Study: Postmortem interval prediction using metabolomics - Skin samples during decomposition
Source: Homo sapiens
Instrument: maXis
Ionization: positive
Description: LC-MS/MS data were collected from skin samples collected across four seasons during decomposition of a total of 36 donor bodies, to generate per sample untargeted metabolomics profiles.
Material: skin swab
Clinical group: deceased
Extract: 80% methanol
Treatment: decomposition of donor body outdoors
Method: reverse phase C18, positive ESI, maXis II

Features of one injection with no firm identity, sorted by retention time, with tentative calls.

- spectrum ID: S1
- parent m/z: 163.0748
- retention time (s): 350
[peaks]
105.0352  316 = C7H5O+
106.0278  16
106.0424  35
163.0743  999 = precursor
Assignment: Likely formula C10H10O2 ([M+H]+, ion C10H11O2+).
Chance of each structure for C10H10O2 [M+H]+: Allyl benzoate, C=CCOC(=O)c1ccccc1, p=0.35; Benzoylacetone, CC(=O)CC(=O)c1ccccc1, p=0.10; 1-(7-methoxycyclohepta-1,3,4,6-tetraen-1-yl)ethanone, COC1=CC=C=CC=C1C(C)=O, p=0.07; other, p=0.48

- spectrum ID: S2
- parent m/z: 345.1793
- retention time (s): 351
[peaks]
95.0803  16
105.0268  37
106.0382  14
109.1059  31
163.0747  363 = C10H11O2+
164.0800  88
165.0497  16
169.1068  16
205.1232  15 = C13H17O2+
213.0700  24 = C17H9+
221.1875  24
225.1982  23
233.0431  17
233.0701  16
235.2048  15
239.1957  15
241.1256  15
271.0570  22
273.0825  19
289.1170  30 = C15H17N2O4+
293.2128  18
293.2705  21
295.2077  19
304.1876  29
315.2603  16
327.2347  28
343.0637  16
345.1790  999 = precursor
Assignment: Best ion formula, uncertain: C19H25N2O4+.

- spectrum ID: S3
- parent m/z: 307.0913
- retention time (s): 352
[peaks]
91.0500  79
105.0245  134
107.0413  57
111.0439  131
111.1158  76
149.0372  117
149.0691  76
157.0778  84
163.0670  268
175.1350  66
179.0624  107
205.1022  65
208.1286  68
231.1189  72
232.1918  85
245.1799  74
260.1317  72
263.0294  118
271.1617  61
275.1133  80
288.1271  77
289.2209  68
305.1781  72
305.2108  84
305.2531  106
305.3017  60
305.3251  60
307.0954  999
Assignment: Best ion formula, uncertain: C17H16NaO4+. A better scan would help confirm this.

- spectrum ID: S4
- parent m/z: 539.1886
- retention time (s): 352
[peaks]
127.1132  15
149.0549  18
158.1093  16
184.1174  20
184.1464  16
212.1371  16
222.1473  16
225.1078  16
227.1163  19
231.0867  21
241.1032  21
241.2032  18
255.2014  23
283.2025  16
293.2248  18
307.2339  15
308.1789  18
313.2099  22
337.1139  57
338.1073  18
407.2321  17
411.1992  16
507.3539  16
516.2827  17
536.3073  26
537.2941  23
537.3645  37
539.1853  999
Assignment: Best ion formula, uncertain: C27H32NaO10+. This ion alone may not settle the call.

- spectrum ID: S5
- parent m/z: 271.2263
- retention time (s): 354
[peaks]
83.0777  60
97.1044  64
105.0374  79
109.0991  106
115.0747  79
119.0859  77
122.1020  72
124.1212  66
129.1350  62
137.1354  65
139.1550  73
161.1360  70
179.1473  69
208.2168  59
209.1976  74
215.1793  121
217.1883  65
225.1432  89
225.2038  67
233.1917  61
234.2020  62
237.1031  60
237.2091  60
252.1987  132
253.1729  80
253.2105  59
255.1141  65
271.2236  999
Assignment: Best ion formula, uncertain: C16H31O3+. A better scan would help confirm this.

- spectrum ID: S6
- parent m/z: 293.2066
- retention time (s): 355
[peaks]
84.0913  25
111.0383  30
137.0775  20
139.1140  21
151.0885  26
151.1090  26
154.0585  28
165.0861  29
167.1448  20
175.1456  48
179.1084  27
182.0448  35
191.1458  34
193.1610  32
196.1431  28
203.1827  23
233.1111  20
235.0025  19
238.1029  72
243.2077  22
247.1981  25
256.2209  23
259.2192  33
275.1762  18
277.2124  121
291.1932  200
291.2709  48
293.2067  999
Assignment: Precursor loses H2S to 259.2192.

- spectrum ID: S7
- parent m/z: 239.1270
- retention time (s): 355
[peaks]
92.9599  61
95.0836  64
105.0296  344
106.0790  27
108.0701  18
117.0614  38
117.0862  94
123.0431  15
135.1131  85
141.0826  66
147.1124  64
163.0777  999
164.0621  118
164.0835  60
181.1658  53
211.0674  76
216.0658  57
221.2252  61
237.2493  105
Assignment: Composition C13H19O4+; not identified further. A better scan would help confirm this. Some main peaks are unassigned, so the spectrum may be mixed.

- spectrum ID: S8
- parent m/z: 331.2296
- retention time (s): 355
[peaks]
95.0784  68
105.0325  91 = C7H5O+
141.1260  45 = C9H17O+
149.0603  999 = C9H9O2+
150.0662  114
173.1476  44
183.1265  51
192.1765  43
193.1516  46
213.1191  50
215.0037  48
231.0892  48
237.2015  43
248.8765  46
257.0884  65
265.1085  49
265.1900  63
272.2213  44
277.1512  71
281.0858  42
295.2260  46
295.2559  45
296.2726  45
297.2221  61
313.2103  83
313.2611  77
315.2197  57
315.2459  43
Assignment: Likely formula C21H30O3 ([M+H]+, ion C21H31O3+). A better scan would help confirm this.

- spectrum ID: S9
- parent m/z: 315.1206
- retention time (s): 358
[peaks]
81.0323  17
95.0859  24
97.1041  17
105.0329  104 = C7H5O+ benzoyl
111.0411  20
120.0919  16
121.0487  15
137.0907  13
139.1104  21
141.1270  20
148.9826  13
149.0046  19
149.0599  999 = C9H9O2+
150.0635  107
151.0625  12
175.1017  13
187.1302  15
204.1800  18
241.1527  14
252.2442  14
261.1995  15
270.2356  18
277.2031  22
278.2130  23
279.2270  16
295.2247  14
296.2176  19
297.2376  13
Assignment: Likely Diethylene glycol dibenzoate, O=C(OCCOCCOC(=O)c1ccccc1)c1ccccc1 (C18H18O5, [M+H]+). A better scan would help confirm this.
Chance of each structure for C18H18O5 [M+H]+: Diethylene glycol dibenzoate, O=C(OCCOCCOC(=O)c1ccccc1)c1ccccc1, p=0.83; other, p=0.17

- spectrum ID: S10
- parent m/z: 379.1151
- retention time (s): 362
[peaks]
93.0666  60
105.0338  253 = C7H5O+
149.0595  121 = C9H9O2+
161.9664  49
163.0744  647
164.0811  189
167.1444  53
190.1324  46
195.1244  70
197.1048  70
207.1232  45
243.2235  56
247.0907  49
253.2109  63
265.2325  58
276.2351  99
293.2037  53
295.2395  73
315.1560  48
316.2817  46
335.2658  79
336.2531  49
337.1733  55
363.2189  62
377.2417  154
377.2795  165
377.3209  51
379.1158  999 = precursor
Assignment: Best ion formula, uncertain: C20H20NaO6+. A better scan would help confirm this.

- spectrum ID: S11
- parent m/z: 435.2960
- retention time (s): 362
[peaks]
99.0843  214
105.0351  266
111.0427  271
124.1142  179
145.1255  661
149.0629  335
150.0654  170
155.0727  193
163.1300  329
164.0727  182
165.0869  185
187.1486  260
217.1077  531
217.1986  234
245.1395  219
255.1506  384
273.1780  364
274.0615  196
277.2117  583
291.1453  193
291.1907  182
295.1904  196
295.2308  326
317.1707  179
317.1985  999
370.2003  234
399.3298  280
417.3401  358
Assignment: Composition C22H43O8+; not identified further. A better scan would help confirm this. Some main peaks are unassigned, so the spectrum may be mixed.

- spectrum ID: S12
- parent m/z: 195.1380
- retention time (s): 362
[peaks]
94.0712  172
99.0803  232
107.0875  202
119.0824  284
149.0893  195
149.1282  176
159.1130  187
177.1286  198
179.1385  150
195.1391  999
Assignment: Best ion formula, uncertain: C12H19O2+.

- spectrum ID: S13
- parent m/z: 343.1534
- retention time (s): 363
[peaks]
105.0335  268 = C7H5O+
106.0386  14
149.0563  27
163.0124  14
163.0744  999 = C10H11O2+
164.0787  131
Assignment: [M+H]+ of C20H22O5; best candidate, uncertain: Di(propylene glycol) dibenzoate, CC(COCC(C)OC(=O)c1ccccc1)OC(=O)c1ccccc1.
Chance of each structure for C20H22O5 [M+H]+: Di(propylene glycol) dibenzoate, CC(COCC(C)OC(=O)c1ccccc1)OC(=O)c1ccccc1, p=0.61; 2-(2-benzoyloxypropoxy)propyl benzoate, CC(COC(=O)c1ccccc1)OCC(C)OC(=O)c1ccccc1, p=0.11; 3-(3-benzoyloxypropoxy)propyl benzoate, O=C(OCCCOCCCOC(=O)c1ccccc1)c1ccccc1, p=0.10; 2-(1-benzoyloxypropan-2-yloxy)propyl benzoate, CC(COC(=O)c1ccccc1)OC(C)COC(=O)c1ccccc1, p=0.09; other, p=0.09

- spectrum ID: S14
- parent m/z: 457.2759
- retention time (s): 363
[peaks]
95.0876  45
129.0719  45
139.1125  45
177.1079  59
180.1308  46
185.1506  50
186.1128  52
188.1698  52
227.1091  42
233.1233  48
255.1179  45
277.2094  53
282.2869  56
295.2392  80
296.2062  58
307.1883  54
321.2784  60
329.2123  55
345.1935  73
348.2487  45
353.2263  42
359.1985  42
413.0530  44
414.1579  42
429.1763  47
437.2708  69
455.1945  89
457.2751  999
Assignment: Best ion formula, uncertain: C22H42NaO8+. This ion alone may not settle the call.

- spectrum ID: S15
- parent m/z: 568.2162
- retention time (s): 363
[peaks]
105.0198  65 = C3H5O4+
105.0373  139
149.0091  112 = C4H5O6+
149.0590  999 = C9H9O2+
150.0613  282
155.1090  81
163.0770  187 = C10H11O2+
191.1110  82
191.1827  74
193.0818  434
194.0857  86
197.1777  65
199.0931  77
218.2041  75
239.1044  66 = C16H15O2+
247.2172  68
267.2249  75
269.1572  74
341.0237  154
341.0991  902 = C19H17O6+
342.0955  151 = C18H16NO6+
359.1088  95 = C19H19O7+
366.1433  76 = C14H24NO10+
367.1318  65
385.1374  95
386.1230  65 = C20H20NO7+
407.3809  70
565.3380  95
Assignment: Likely formula C30H30O10 ([M+NH4]+, ion C30H34NO10+). A better scan would help confirm this.
Chance of each structure for C30H30O10 [M+NH4]+: O=C(OCCOCCOC(=O)c1ccccc1C(=O)OCCOCCOC(=O)c1ccccc1)c1ccccc1 (in silico), p=0.12; O=C(OCCOCCOC(=O)c1ccc(C(=O)OCCOCCOC(=O)c2ccccc2)cc1)c1ccccc1 (in silico), p=0.04; other, p=0.84

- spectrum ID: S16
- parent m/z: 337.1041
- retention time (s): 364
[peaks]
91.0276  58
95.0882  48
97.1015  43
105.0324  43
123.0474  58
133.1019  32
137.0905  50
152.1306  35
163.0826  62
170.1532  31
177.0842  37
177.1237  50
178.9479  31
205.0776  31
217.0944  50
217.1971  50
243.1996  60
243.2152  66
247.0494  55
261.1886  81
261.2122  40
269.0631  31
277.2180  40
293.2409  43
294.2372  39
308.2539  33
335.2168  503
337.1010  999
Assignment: Composition C18H18NaO5+; not identified further. This ion alone may not settle the call.

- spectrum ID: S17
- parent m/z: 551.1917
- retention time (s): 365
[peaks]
105.0372  109
107.0476  40 = C7H7O+
149.0591  999 = C9H9O2+
150.0664  155
163.0730  293
164.0612  50
164.0812  52
167.1472  38
193.0863  536 = C11H13O3+
194.0876  78
217.1966  53
221.1098  39
251.0689  46 = C16H11O3+
271.2236  44
279.2237  43
293.1089  43
295.2331  40
333.0500  67
333.0962  253 = C17H17O7+
341.1020  148 = C19H17O6+
342.1104  42
362.2688  40
385.1108  41
533.3632  38
533.4494  39
534.3452  45
548.3874  40
549.3831  78
Assignment: Likely formula C30H30O10 ([M+H]+, ion C30H31O10+).
Chance of each structure for C30H30O10 [M+H]+: O=C(OCCOCCOC(=O)c1ccccc1C(=O)OCCOCCOC(=O)c1ccccc1)c1ccccc1 (in silico), p=0.19; other, p=0.81

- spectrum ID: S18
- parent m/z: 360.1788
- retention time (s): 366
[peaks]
105.0338  124 = C7H5O+
106.0368  12
163.0739  999 = C10H11O2+
164.0786  107
343.1540  19
Assignment: [M+NH4]+ of C20H22O5; best candidate, uncertain: Di(propylene glycol) dibenzoate, CC(COCC(C)OC(=O)c1ccccc1)OC(=O)c1ccccc1.
Chance of each structure for C20H22O5 [M+NH4]+: Di(propylene glycol) dibenzoate, CC(COCC(C)OC(=O)c1ccccc1)OC(=O)c1ccccc1, p=0.63; 2-(2-benzoyloxypropoxy)propyl benzoate, CC(COC(=O)c1ccccc1)OCC(C)OC(=O)c1ccccc1, p=0.14; 2-(1-benzoyloxypropan-2-yloxy)propyl benzoate, CC(COC(=O)c1ccccc1)OC(C)COC(=O)c1ccccc1, p=0.06; 3-(3-benzoyloxypropoxy)propyl benzoate, O=C(OCCCOCCCOC(=O)c1ccccc1)c1ccccc1, p=0.04; other, p=0.13

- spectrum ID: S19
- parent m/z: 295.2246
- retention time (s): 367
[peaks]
93.0663  37
95.0518  27
95.0857  23
97.0993  36
99.0801  70 = C6H11O+
107.0866  42 = C8H11+
109.0989  30
125.0944  52 = C8H13O+
133.0968  18
147.1216  18
151.1091  74
161.1322  42 = C12H17+
163.1108  32
163.1473  20
165.1224  18
167.1061  20
171.1032  36
179.1450  66 = C12H19O+
189.1112  127
221.1536  19
231.2112  28
241.1910  32
249.2156  18
259.2028  35
277.2137  999 = C18H29O2+
278.2190  198
279.2245  28
295.2235  223 = precursor
Assignment: Composition C18H31O3+; not identified further. A better scan would help confirm this.
